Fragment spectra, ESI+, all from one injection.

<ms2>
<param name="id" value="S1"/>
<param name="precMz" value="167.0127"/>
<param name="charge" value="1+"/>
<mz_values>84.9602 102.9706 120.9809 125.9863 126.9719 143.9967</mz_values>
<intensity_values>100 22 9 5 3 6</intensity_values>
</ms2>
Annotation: Reads as inorganic or metal-containing ion. Elutes at 213 s.

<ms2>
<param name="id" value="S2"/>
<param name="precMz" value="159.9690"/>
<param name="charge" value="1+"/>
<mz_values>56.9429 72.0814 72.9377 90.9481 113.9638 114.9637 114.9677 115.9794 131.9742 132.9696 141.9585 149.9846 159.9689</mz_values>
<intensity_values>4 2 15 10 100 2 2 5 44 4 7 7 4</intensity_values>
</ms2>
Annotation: Reads as inorganic or metal-containing ion. Elutes at 214 s.

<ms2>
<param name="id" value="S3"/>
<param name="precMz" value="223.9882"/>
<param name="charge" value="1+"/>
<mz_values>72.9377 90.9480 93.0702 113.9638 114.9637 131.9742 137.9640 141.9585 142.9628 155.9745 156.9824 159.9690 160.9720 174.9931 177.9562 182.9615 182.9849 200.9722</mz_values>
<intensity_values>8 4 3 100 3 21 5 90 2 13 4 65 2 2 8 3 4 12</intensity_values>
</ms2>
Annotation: Reads as inorganic or metal-containing ion. Elutes at 214 s.

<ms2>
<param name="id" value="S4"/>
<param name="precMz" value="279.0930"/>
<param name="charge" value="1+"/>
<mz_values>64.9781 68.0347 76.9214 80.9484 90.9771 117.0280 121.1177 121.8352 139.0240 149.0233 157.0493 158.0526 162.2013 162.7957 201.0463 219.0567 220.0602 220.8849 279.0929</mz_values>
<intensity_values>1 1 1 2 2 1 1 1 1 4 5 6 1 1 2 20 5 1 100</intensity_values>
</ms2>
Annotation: Tentative composition C18H16OP+. This scan alone may not settle the call. Elutes at 216 s.

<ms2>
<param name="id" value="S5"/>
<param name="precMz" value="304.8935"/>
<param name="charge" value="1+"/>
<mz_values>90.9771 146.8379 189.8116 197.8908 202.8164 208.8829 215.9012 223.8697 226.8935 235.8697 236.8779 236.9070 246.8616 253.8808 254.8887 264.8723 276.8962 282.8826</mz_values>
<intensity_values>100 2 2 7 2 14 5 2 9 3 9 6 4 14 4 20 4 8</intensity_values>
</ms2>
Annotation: Reads as inorganic or metal-containing ion. Elutes at 217 s.

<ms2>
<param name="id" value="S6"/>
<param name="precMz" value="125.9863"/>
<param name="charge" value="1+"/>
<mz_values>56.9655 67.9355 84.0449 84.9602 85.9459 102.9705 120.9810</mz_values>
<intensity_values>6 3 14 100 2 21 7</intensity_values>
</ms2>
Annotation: Probably not a sample metabolite as such: calcium adduct ion, CaC3H4NO2+. Elutes at 218 s.

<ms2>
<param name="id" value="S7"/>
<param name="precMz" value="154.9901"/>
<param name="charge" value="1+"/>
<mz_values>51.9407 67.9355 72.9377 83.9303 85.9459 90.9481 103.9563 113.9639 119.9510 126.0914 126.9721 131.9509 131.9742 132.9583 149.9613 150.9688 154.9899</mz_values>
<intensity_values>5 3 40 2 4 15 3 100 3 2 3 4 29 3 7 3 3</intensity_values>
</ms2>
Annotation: Reads as inorganic or metal-containing ion. Elutes at 219 s.

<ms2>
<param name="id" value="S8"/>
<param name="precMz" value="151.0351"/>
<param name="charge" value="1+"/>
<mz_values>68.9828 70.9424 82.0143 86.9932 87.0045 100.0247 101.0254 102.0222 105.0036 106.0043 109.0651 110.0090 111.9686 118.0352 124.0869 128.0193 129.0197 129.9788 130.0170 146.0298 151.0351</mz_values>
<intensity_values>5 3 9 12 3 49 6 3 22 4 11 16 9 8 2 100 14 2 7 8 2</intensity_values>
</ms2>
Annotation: Probably not a sample metabolite as such: magnesium adduct ion, MgC5H7N2O2+. Elutes at 220 s.

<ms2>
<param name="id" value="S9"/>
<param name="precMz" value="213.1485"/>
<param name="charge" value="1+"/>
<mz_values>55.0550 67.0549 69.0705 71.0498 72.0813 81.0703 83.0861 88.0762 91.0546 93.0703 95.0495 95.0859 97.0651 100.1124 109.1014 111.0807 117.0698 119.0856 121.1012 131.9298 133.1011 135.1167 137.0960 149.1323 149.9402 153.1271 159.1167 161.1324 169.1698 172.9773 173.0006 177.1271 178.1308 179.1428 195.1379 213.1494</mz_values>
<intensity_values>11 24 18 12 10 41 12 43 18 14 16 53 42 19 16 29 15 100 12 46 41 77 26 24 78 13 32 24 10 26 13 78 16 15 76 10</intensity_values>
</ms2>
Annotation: Likely formula C12H20O3 ([M+H]+, ion C12H21O3+). Elutes at 222 s.
Assigned peaks: 213.1494 precursor; 195.1379 C12H19O2+; 177.1271 C12H17O+; 159.1167 C12H15+; 153.1271 C10H17O+; 149.1323 C11H17+; 137.0960 C9H13O+; 135.1167 C10H15+; 133.1011 C10H13+; 121.1012 C9H13+; 119.0856 C9H11+; 117.0698 C9H9+; 111.0807 C7H11O+; 109.1014 C8H13+; 97.0651 C6H9O+; 95.0859 C7H11+; 95.0495 C6H7O+; 93.0703 C7H9+; 91.0546 C7H7+; 83.0861 C6H11+; 81.0703 C6H9+; 71.0498 C4H7O+; 69.0705 C5H9+; 67.0549 C5H7+; 55.0550 C4H7+

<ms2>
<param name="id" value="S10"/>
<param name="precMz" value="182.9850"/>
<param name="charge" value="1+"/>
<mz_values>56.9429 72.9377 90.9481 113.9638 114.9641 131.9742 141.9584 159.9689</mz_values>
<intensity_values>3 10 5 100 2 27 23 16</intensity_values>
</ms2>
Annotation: Reads as inorganic or metal-containing ion. Elutes at 223 s.

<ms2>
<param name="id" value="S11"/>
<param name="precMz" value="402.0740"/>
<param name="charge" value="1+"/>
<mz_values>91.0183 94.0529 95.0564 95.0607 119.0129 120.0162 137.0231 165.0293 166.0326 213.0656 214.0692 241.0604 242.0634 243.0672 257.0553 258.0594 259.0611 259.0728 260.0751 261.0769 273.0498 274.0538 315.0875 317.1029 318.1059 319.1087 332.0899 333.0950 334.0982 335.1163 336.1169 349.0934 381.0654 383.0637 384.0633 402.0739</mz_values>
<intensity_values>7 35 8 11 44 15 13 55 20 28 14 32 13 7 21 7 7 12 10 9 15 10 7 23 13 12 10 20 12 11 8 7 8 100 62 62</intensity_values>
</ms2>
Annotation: Reads as metal adduct ion. Elutes at 224 s.

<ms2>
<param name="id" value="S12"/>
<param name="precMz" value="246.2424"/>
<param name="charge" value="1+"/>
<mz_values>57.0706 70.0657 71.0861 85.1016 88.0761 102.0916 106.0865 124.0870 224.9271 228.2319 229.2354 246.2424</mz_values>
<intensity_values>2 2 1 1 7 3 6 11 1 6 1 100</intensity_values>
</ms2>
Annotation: Ion formula C14H32NO2+; adduct and structure open. Elutes at 226 s.
Assigned peaks: 246.2424 precursor; 228.2319 C14H30NO+; 85.1016 C6H13+; 71.0861 C5H11+; 57.0706 C4H9+

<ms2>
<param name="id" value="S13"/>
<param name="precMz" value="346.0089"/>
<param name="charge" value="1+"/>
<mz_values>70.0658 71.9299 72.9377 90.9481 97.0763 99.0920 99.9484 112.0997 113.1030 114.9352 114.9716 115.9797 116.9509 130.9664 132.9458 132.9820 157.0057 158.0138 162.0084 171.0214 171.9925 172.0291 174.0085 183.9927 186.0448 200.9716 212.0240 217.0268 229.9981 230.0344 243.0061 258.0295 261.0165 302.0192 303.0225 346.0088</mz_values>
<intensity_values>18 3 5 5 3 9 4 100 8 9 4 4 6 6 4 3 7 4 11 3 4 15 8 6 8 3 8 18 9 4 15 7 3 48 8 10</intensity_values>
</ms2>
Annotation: Probably not a sample metabolite as such: iron adduct ion, FeC10H14N2O8+. This scan alone may not settle the call. Elutes at 226 s.

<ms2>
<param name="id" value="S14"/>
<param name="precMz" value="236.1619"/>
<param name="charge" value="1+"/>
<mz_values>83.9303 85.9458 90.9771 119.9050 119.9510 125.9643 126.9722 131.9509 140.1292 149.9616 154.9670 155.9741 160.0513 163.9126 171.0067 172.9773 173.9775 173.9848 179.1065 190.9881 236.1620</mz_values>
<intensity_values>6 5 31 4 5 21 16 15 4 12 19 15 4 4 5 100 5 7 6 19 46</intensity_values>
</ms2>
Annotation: Ion formula C12H23NNaO2+; adduct and structure open. This ion alone may not settle the call. Much of the strong signal is not assigned to this ion. Elutes at 228 s.

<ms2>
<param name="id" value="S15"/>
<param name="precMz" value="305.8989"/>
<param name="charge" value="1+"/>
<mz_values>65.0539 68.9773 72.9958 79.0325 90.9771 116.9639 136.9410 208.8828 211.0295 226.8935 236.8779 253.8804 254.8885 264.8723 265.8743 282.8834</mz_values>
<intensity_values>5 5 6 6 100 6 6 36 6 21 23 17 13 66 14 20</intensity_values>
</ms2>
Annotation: Reads as inorganic or metal-containing ion. Elutes at 228 s.

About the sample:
Organism or sample type: Homo sapiens
Mass spectrometer: Q Exactive
Material: blood plasma
Study: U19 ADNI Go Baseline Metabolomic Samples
